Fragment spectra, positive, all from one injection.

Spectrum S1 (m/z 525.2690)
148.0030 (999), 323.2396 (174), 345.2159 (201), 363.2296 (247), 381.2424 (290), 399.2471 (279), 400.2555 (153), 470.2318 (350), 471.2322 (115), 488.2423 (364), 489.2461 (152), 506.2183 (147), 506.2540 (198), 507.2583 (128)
Ion C27H41O10+, likely [M+H]+ of C27H40O10; structure open. A better scan would help confirm this. Estimated probability 0.74. It comes off at 3.9 min.
Annotated peaks: m/z 507.2583 C27H39O9+ (H2O lost); m/z 381.2424 C25H33O3+; m/z 363.2296 C25H31O2+; m/z 323.2396 C16H35O6+
Possible structures for C27H40O10 [M+H]+ (probability): CC12CC(=O)C3C(CCC4CC(O)CCC43C)C1CCC2C(=O)COC1OC(C(=O)O)C(O)C(O)C1O (0.06); CC12CC(=O)C3C(CCC4CC(OC5OC(C(=O)O)C(O)C(O)C5O)CCC43C)C1CCC2C(=O)CO (0.06); CC12CCC(=O)CC1CCC1C2CCC2(C)C1CCC2(O)C(=O)COC1OC(C(=O)O)C(O)C(O)C1O (in silico) (0.03); none of these (0.85)

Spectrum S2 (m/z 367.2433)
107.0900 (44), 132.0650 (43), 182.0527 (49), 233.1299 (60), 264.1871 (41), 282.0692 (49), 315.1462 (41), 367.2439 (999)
The ion is C19H36NaO5+. Another ion of the same compound would help confirm this. It comes off at 5.0 min.

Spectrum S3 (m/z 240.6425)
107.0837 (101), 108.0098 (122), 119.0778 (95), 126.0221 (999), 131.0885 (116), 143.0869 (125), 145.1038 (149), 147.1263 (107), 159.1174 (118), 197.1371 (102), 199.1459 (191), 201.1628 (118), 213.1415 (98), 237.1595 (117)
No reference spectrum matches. Formula: undetermined. It comes off at 4.3 min.

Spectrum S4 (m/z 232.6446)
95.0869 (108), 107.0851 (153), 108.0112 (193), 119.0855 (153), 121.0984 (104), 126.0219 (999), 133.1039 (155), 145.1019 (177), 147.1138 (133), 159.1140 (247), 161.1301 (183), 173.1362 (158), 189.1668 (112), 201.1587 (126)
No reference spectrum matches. Formula: undetermined. It comes off at 4.6 min.

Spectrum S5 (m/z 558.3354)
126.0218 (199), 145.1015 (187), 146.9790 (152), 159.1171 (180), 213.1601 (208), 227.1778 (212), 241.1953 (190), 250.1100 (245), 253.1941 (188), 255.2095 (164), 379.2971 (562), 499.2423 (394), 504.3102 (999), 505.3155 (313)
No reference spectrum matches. Formula: undetermined. Small ions: 159.1171 C12H15+, 145.1015 C11H13+. It comes off at 4.9 min.

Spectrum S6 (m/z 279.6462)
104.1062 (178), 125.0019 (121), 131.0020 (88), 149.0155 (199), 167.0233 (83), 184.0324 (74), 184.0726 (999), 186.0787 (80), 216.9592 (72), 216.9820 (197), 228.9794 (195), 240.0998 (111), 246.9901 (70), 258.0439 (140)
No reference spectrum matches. Formula: undetermined. It comes off at 5.8 min.

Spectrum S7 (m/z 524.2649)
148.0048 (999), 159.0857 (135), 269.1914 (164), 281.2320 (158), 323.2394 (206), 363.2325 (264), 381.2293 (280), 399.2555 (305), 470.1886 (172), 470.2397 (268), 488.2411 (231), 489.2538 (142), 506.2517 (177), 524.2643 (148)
Likely CC(CC(=O)NCCS(=O)(=O)O)C1CCC2C3C(O)CC4CC(O)CCC4(C)C3CC(O)C12C or a close isomer (C25H43NO7S, [M+Na]+). Class: Steroids and steroid derivatives. Estimated probability 0.78. It comes off at 4.0 min.
Annotated peaks: m/z 524.2643 C25H43NNaO7S+ (precursor); m/z 506.2517 C25H41NNaO6S+ (H2O lost)
Possible structures for C25H43NO7S [M+Na]+ (probability): CC(CC(=O)NCCS(=O)(=O)O)C1CCC2C3C(O)CC4CC(O)CCC4(C)C3CC(O)C12C (0.31); CC12CCC(O)CC1CC(O)C1C2CC(O)C2(C)C(CCCC(=O)NCCS(=O)(=O)O)CCC12 (0.03); none of these (0.66)

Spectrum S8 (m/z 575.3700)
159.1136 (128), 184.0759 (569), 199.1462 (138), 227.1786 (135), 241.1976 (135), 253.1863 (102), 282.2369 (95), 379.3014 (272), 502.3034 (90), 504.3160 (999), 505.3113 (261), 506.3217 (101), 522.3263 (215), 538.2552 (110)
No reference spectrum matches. Formula: undetermined. It comes off at 5.0 min.

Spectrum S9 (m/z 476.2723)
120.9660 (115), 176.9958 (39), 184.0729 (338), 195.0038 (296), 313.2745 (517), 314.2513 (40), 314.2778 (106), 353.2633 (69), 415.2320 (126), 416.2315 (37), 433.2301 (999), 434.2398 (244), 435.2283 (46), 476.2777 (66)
Tentatively the lipid LPE 16:0 (C21H44NO7P, [M+Na]+). Estimated probability 0.53. It comes off at 5.9 min.
Annotated peaks: m/z 476.2777 C21H44NNaO7P+ (precursor); m/z 433.2301 C19H39NaO7P+ (C2H5N lost); m/z 353.2633 C19H38NaO4+; m/z 313.2745 C19H37O3+

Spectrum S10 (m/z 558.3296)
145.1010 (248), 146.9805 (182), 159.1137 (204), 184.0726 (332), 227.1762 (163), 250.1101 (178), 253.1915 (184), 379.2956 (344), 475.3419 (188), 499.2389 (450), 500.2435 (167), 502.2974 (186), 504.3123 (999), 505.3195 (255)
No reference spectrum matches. Formula: undetermined. Small ions: 145.1010 C11H13+. It comes off at 4.9 min.

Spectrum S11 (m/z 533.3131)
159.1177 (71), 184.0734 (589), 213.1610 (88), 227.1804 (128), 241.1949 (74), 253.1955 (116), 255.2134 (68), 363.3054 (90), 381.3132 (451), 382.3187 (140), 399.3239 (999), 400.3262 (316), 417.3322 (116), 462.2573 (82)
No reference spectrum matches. Formula: undetermined. Small ions: 159.1177 C12H15+. It comes off at 4.9 min.

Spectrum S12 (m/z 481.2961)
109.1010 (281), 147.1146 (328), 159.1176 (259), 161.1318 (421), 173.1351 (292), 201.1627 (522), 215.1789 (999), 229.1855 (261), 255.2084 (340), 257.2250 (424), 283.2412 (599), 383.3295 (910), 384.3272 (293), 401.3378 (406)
Tentative composition C27H45O5S+. Estimated probability 0.67. It comes off at 5.2 min.
Annotated peaks: m/z 401.3378 C27H45O2+ (SO3 lost); m/z 383.3295 C27H43O+ (H2O4S lost); m/z 283.2412 C21H31+; m/z 257.2250 C19H29+; m/z 255.2084 C19H27+; m/z 215.1789 C16H23+; m/z 201.1627 C15H21+; m/z 173.1351 C10H21S+; m/z 161.1318 C12H17+; m/z 159.1176 C12H15+; m/z 109.1010 C8H13+

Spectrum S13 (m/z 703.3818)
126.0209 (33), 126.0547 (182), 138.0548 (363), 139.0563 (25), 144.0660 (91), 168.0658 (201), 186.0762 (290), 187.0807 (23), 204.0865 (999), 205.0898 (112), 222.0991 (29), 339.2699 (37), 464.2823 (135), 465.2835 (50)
[M+H]+ of C34H58N2O11S; a weak lead is CC(=O)NC1C(OC2CCC3(C)C(C2)CC(O)C2C3CCC3(C)C(C(C)CCC(=O)NCCS(=O)(=O)O)CCC23)OC(CO)C(O)C1O or something close to it. Class: Steroids and steroid derivatives. Estimated probability 0.52. It comes off at 4.4 min.
Annotated peaks: m/z 204.0865 C8H14NO5+; m/z 186.0762 C8H12NO4+; m/z 168.0658 C8H10NO3+; m/z 144.0660 C6H10NO3+; m/z 138.0548 C7H8NO2+; m/z 126.0547 C6H8NO2+
Possible structures for C34H58N2O11S [M+H]+ (probability): CC(=O)NC1C(OC2CCC3(C)C(C2)CC(O)C2C3CCC3(C)C(C(C)CCC(=O)NCCS(=O)(=O)O)CCC23)OC(CO)C(O)C1O (0.36); CC(=O)NC1C(OC2CCC3(C)C(CCC4C3CC(O)C3(C)C(C(C)CCC(=O)NCCS(=O)(=O)O)CCC43)C2)OC(CO)C(O)C1O (0.10); CC(=O)NC1C(OC2CC3CC(O)CCC3(C)C3CCC4(C)C(C(C)CCC(=O)NCCS(=O)(=O)O)CCC4C23)OC(CO)C(O)C1O (in silico) (0.05); none of these (0.49)

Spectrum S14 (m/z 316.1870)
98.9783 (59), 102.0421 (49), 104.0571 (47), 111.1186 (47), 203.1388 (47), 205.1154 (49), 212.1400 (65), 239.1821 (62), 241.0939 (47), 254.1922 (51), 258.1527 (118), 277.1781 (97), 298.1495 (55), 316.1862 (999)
The ion is C17H27NNaO3+. Another ion of the same compound would help confirm this. It comes off at 4.5 min.

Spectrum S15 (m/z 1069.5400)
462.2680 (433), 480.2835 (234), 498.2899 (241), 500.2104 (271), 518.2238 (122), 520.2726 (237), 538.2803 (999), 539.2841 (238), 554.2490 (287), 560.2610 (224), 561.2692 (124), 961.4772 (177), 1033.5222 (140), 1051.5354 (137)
The ion is C52H90KN2O14S2+. Another ion of the same compound would help confirm this. Much of the strong signal is not assigned to this ion. It comes off at 4.3 min.

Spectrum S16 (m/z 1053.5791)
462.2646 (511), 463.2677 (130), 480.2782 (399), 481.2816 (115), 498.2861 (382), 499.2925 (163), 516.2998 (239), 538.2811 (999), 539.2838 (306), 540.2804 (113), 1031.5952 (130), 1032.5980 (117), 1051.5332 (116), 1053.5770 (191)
The ion is C52H90N2NaO14S2+. It comes off at 4.2 min.

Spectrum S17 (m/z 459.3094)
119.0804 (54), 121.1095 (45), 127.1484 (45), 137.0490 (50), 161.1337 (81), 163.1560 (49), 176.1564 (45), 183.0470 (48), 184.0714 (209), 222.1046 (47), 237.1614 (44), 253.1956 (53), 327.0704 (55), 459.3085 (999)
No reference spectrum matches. Formula: undetermined. Small ions: 163.1560 C6H19N4O+, 127.1484 C9H19+, 119.0804 C4H11N2O2+. It comes off at 5.3 min.

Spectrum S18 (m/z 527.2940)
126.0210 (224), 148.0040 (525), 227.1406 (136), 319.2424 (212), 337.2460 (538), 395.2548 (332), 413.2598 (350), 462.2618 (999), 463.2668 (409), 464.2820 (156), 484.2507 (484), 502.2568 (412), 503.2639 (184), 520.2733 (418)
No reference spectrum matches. Formula: undetermined. Mass differences fit C5H8O4 to 395.2548. It comes off at 4.3 min.

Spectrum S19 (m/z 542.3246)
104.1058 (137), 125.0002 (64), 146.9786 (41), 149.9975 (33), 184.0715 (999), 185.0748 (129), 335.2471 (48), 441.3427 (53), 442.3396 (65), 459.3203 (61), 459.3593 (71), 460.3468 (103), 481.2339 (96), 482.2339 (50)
Tentatively the lipid LPC 20:5 (C28H48NO7P, [M+H]+). Estimated probability 0.66. It comes off at 5.6 min.
Annotated peaks: m/z 459.3203 C25H48O5P+ (C3HNO2 lost); m/z 125.0002 C2H6O4P+; m/z 104.1058 C5H14NO+

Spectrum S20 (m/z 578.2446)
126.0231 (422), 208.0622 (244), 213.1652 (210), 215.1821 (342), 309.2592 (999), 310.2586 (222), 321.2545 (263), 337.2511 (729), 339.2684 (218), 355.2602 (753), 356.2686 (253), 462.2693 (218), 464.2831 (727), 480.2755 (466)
Ion C26H44NO9S2+, likely [M+H]+ of C26H43NO9S2; structure open. Class: Steroids and steroid derivatives. Estimated probability 0.86. It comes off at 4.0 min.
Annotated peaks: m/z 480.2755 C26H42NO5S+ (H2O4S lost); m/z 464.2831 C22H42NO9+; m/z 355.2602 C24H35O2+; m/z 337.2511 C24H33O+; m/z 321.2545 C24H33+; m/z 310.2586 C19H36NS+; m/z 215.1821 C13H27S+; m/z 208.0622 C7H14NO4S+; m/z 126.0231 C2H8NO3S+
Possible structures for C26H43NO9S2 [M+H]+ (probability): CC(CCC(=O)NCCS(=O)(=O)O)C1CCC2C3CCC4CC(OS(=O)(=O)O)CCC4(C)C3CC(=O)C12C (in silico) (0.15); none of these (0.85)

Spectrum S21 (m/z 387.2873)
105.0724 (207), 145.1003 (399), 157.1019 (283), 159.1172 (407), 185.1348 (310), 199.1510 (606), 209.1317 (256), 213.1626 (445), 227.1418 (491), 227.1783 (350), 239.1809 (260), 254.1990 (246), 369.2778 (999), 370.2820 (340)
Likely Cholic Acid, Methyl Ester, COC(=O)CCC(C)C1CCC2C3C(O)CC4CC(O)CCC4(C)C3CC(O)C12C (C25H42O5, [M+H-2H2O]+). Class: Steroids and steroid derivatives. Estimated probability 0.90. It comes off at 5.6 min.
Annotated peaks: m/z 369.2778 C25H37O2+ (H2O lost); m/z 239.1809 C18H23+; m/z 227.1783 C17H23+; m/z 227.1418 C16H19O+; m/z 213.1626 C16H21+; m/z 209.1317 C16H17+; m/z 159.1172 C12H15+; m/z 157.1019 C12H13+; m/z 145.1003 C11H13+
Possible structures for C25H42O5 [M+H-2H2O]+ (probability): Cholic Acid, Methyl Ester, COC(=O)CCC(C)C1CCC2C3C(O)CC4CC(O)CCC4(C)C3CC(O)C12C (0.90); none of these (0.10)

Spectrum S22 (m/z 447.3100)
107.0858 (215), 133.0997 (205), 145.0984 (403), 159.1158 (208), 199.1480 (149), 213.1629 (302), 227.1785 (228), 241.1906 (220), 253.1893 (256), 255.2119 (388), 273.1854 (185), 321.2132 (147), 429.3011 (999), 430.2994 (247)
Ion C27H43O5+, likely [M+H-2H2O]+ of C27H46O7; structure open. Class: Steroids and steroid derivatives. Estimated probability 0.81. It comes off at 4.8 min.
Annotated peaks: m/z 429.3011 C27H41O4+ (H2O lost); m/z 273.1854 C18H25O2+; m/z 255.2119 C19H27+; m/z 227.1785 C17H23+; m/z 213.1629 C16H21+; m/z 199.1480 C15H19+; m/z 159.1158 C12H15+; m/z 133.0997 C10H13+; m/z 107.0858 C8H11+

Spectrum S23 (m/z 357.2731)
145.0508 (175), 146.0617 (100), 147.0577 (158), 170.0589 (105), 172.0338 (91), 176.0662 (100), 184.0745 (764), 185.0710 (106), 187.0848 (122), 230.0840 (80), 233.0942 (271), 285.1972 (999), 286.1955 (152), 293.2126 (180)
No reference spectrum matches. Formula: undetermined. It comes off at 5.6 min.

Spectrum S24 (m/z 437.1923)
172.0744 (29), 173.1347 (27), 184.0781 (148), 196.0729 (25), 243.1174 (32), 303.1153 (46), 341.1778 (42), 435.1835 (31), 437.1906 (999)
Tentative composition C24H30NaO6+. A better scan would help confirm this. It comes off at 5.4 min.

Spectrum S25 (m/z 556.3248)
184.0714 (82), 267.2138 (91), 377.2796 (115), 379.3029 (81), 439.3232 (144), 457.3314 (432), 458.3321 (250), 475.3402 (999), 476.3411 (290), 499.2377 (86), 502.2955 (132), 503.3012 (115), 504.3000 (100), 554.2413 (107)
[M+H-H2O]+ of C29H51NO8S; a weak lead is CC(CCC(O)C(C)C(=O)NCCS(=O)(=O)O)C1CCC2C3C(O)CC4CC(O)CCC4(C)C3CC(O)C12C or something close to it. A better scan would help confirm this. Estimated probability 0.61. It comes off at 4.9 min.
Annotated peaks: m/z 504.3000 C25H46NO7S+ (C4H4 lost); m/z 503.3012 C26H47O7S+ (C3H3N lost); m/z 502.2955 C29H44NO4S+ (3 H2O lost); m/z 475.3402 C29H47O5+ (H3NO2S lost); m/z 458.3321 C25H48NO4S+ (C4H2O3 lost); m/z 439.3232 C26H47O3S+; m/z 267.2138 C17H31S+

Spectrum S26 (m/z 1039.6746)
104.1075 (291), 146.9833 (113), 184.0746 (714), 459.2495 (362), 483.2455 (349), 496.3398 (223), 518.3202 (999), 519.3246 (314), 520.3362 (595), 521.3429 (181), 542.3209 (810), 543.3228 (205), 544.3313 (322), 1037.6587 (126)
Tentative composition C52H101N2O14P2+. A better scan would help confirm this. Estimated probability 0.82. It comes off at 5.8 min.
Annotated peaks: m/z 104.1075 C5H14NO+

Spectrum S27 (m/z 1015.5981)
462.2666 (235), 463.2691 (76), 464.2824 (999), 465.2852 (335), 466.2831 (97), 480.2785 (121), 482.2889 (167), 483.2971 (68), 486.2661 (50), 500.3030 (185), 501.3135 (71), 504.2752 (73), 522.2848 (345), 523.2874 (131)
Tentative composition C54H88NaO16+. Another ion of the same compound would help confirm this. Much of the strong signal is not assigned to this ion. It comes off at 4.8 min.

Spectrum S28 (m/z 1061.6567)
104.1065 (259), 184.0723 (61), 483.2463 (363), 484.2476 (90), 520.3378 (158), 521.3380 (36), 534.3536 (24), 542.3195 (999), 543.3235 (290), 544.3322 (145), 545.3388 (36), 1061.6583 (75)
Tentative composition C52H100N2NaO14P2+. Much of the strong signal is not assigned to this ion. It comes off at 5.7 min.

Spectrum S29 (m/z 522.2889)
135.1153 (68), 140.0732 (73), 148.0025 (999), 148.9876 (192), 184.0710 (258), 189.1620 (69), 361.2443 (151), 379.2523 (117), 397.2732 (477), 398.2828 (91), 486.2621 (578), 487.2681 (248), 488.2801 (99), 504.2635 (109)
Ion C26H45NNaO6S+, likely [M+Na]+ of C26H45NO6S; structure open. Class: Steroids and steroid derivatives. Estimated probability 0.74. It comes off at 5.3 min.
Annotated peaks: m/z 398.2828 C24H41NNaS+; m/z 379.2523 C19H39O5S+; m/z 148.9876 C2H6NaO4S+
Possible structures for C26H45NO6S [M+Na]+ (probability): Taurodeoxycholic acid, CC(CCC(=O)NCCS(=O)(=O)O)C1CCC2C3CCC4CC(O)CCC4(C)C3CC(O)C12C (0.28); none of these (0.72)

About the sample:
Source given for the study: animalia
MS platform: maXis
Preparation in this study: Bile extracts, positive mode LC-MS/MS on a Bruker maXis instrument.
Material: bile
Method: positive mode LC-MS/MS, maXis
Data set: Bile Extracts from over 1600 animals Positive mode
